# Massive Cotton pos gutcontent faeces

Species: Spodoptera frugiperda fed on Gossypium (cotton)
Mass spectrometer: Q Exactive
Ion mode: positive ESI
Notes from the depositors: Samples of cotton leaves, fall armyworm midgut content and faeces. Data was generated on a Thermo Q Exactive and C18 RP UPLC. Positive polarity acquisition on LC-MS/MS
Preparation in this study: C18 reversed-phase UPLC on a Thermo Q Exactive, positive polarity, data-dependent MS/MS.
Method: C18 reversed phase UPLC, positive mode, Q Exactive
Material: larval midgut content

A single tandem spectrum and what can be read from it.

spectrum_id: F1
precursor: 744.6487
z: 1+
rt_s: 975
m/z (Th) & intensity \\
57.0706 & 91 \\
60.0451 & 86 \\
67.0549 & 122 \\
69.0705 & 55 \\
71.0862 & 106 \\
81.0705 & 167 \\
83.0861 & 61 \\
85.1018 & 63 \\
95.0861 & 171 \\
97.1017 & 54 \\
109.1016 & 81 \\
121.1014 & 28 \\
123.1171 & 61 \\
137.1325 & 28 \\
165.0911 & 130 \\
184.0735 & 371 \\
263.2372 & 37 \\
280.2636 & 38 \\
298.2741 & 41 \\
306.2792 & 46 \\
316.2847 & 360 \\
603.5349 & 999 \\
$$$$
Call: Low-mass fragments fit 95.0861 C7H11+, 81.0705 C6H9+, 71.0862 C5H11+, 67.0549 C5H7+, 57.0706 C4H9+. No formula scored well. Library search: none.
